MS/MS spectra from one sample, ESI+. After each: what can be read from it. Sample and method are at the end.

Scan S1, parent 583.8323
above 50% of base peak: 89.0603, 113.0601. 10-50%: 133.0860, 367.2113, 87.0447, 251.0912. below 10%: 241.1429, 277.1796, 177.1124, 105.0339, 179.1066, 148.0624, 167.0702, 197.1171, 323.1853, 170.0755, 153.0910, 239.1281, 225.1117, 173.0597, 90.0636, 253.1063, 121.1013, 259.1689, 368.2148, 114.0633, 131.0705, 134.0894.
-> By mass alone: 148.0624 C6H6N5+, 113.0601 C6H9O2+, 89.0603 C4H9O2+, 87.0447 C4H7O2+. No formula scored well. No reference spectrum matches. tR 10.5 min.

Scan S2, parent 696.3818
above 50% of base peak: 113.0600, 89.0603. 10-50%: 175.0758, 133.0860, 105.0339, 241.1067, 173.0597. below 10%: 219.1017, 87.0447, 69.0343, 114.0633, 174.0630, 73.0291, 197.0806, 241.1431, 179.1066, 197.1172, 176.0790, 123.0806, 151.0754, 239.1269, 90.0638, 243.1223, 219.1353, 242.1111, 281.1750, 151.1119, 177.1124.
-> By mass alone: 113.0600 C6H9O2+, 89.0603 C4H9O2+, 87.0447 C4H7O2+, 73.0291 C3H5O2+, 69.0343 C4H5O+. No formula scored well. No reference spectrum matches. tR 10.5 min.

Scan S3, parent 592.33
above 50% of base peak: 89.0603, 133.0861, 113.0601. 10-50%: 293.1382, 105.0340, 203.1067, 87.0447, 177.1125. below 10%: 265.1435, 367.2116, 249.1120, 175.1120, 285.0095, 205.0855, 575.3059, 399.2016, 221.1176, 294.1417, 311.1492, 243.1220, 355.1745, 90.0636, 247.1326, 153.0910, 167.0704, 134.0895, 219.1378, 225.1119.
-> Reads as siloxane background ion. A better scan would help confirm this. tR 10.6 min.

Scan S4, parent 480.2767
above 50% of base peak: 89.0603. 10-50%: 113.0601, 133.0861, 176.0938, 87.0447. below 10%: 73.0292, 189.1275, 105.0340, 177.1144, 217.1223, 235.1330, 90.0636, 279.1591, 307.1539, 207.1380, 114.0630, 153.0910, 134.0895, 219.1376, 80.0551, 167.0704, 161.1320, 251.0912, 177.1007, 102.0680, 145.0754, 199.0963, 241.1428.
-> By mass alone: 113.0601 C6H9O2+, 89.0603 C4H9O2+, 87.0447 C4H7O2+, 73.0292 C3H5O2+. No formula scored well. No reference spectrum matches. tR 10.5 min.

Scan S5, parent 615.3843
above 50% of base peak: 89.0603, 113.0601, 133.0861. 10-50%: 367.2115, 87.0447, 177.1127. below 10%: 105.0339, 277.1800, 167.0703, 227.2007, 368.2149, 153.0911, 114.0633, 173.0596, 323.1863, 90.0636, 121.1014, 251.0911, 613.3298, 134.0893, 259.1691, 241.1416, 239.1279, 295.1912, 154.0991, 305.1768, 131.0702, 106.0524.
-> By mass alone: 113.0601 C6H9O2+, 89.0603 C4H9O2+, 87.0447 C4H7O2+. No formula scored well. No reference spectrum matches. tR 10.5 min.

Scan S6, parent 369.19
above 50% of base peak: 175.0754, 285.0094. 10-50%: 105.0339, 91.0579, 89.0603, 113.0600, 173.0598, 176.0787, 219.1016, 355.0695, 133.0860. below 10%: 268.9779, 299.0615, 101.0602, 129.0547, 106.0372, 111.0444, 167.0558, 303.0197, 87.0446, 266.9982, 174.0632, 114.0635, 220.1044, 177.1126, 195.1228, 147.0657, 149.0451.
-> Probably not a sample metabolite as such: magnesium adduct ion, MgC13H33N2O6S+. tR 10.5 min.

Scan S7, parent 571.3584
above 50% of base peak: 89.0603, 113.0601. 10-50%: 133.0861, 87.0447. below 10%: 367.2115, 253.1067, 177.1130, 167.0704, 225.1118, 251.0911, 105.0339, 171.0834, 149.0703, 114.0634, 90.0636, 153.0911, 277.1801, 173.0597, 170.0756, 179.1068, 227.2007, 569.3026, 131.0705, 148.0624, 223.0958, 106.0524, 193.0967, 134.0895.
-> By mass alone: 113.0601 C6H9O2+, 89.0603 C4H9O2+, 87.0447 C4H7O2+. No formula scored well. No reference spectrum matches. tR 10.5 min.

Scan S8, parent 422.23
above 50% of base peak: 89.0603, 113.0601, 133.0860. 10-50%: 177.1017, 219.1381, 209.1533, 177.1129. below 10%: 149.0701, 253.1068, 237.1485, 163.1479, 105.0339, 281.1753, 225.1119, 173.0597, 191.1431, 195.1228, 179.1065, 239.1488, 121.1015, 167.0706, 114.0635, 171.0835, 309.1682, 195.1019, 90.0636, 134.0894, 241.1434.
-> By mass alone: 121.1015 C9H13+, 113.0601 C6H9O2+, 89.0603 C4H9O2+. No formula scored well. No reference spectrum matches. tR 10.5 min.

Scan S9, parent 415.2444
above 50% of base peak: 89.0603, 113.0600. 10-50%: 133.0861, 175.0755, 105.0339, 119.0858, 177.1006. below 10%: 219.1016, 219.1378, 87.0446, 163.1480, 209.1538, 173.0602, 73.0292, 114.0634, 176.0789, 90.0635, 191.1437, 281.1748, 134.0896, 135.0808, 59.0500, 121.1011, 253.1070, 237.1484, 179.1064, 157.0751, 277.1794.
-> By mass alone: 119.0858 C9H11+, 113.0600 C6H9O2+, 89.0603 C4H9O2+, 87.0446 C4H7O2+, 73.0292 C3H5O2+. No formula scored well. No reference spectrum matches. tR 10.5 min.

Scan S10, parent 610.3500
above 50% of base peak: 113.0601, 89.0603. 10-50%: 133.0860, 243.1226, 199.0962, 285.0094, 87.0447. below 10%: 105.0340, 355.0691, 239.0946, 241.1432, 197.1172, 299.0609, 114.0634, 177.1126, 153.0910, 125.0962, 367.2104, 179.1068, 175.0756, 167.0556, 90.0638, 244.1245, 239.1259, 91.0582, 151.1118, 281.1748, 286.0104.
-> By mass alone: 113.0601 C6H9O2+, 89.0603 C4H9O2+, 87.0447 C4H7O2+. No formula scored well. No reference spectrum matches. tR 10.5 min.

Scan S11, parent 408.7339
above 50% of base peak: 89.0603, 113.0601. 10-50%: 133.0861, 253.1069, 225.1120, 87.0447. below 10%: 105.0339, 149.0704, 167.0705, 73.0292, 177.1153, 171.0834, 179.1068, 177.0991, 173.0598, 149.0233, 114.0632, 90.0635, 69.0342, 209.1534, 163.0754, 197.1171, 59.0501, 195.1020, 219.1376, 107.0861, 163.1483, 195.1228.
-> By mass alone: 113.0601 C6H9O2+, 89.0603 C4H9O2+, 87.0447 C4H7O2+, 73.0292 C3H5O2+. No formula scored well. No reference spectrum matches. tR 10.5 min.

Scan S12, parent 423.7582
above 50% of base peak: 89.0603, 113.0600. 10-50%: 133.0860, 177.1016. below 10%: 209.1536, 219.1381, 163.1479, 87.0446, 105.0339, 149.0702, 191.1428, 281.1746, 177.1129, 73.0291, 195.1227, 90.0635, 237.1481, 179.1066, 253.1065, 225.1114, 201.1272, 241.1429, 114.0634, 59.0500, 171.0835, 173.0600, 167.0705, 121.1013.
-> By mass alone: 113.0600 C6H9O2+, 89.0603 C4H9O2+, 87.0446 C4H7O2+. No formula scored well. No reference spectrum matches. tR 10.5 min.

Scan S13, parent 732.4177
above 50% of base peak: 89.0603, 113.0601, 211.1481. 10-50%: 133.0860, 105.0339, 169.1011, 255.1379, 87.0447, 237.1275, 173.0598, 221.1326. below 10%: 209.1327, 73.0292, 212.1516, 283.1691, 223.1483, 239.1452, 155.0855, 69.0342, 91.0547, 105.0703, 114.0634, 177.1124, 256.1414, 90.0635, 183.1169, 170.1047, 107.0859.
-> By mass alone: 113.0601 C6H9O2+, 91.0547 C7H7+, 89.0603 C4H9O2+, 87.0447 C4H7O2+, 73.0292 C3H5O2+, 69.0342 C4H5O+. No formula scored well. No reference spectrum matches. tR 10.5 min.

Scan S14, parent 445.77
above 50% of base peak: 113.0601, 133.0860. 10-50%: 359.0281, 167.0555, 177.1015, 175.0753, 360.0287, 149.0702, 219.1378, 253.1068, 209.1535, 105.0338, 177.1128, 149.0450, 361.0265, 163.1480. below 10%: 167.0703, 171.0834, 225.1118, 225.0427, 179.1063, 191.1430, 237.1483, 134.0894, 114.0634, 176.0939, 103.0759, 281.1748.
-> By mass alone: 113.0601 C6H9O2+, 103.0759 C5H11O2+. No formula scored well. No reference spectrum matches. tR 10.5 min.

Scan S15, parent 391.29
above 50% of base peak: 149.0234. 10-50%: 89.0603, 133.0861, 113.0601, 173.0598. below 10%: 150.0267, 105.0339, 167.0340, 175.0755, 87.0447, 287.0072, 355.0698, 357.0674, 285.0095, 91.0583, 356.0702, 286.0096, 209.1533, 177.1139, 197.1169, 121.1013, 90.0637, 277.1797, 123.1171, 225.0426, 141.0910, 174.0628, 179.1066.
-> By mass alone: 113.0601 C6H9O2+, 89.0603 C4H9O2+. No formula scored well. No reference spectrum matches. tR 10.5 min.

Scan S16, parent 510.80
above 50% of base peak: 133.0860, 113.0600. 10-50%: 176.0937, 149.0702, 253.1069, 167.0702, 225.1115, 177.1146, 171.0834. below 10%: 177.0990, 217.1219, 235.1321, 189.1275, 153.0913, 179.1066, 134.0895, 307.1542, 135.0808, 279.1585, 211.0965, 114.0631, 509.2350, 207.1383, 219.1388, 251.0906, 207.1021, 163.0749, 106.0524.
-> By mass alone: 135.0808 C9H11O+, 113.0600 C6H9O2+. No formula scored well. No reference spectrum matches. tR 10.5 min.

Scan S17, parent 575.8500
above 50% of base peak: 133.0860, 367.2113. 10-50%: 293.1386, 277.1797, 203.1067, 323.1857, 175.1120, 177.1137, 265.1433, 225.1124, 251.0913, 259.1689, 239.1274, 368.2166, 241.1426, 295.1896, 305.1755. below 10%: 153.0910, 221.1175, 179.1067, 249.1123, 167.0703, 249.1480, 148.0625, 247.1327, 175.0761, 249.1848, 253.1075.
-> By mass alone: 148.0625 C6H6N5+. No formula scored well. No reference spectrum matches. tR 10.5 min.

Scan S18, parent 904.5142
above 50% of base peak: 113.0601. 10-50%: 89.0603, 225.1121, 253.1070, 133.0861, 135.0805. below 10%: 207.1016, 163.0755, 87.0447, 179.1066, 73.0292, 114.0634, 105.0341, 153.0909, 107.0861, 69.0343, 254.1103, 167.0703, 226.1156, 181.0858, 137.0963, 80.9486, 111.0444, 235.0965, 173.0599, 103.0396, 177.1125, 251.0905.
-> By mass alone: 113.0601 C6H9O2+, 89.0603 C4H9O2+, 87.0447 C4H7O2+, 73.0292 C3H5O2+. No formula scored well. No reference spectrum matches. tR 10.5 min.

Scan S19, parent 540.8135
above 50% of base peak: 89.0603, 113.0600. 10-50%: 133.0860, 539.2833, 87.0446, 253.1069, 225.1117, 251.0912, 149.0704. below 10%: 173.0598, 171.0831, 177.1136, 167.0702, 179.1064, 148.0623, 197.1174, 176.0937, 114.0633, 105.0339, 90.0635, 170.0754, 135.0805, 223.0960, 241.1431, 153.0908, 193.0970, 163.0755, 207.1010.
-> By mass alone: 148.0623 C6H6N5+, 113.0600 C6H9O2+, 89.0603 C4H9O2+, 87.0446 C4H7O2+. No formula scored well. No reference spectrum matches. tR 10.5 min.

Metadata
Species: Theonella swinhoei
Instrument: Q Exactive
Preparation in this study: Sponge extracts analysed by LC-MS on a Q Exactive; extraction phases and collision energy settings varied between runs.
Project: Theonella swinhoei (white chemotype)
Repository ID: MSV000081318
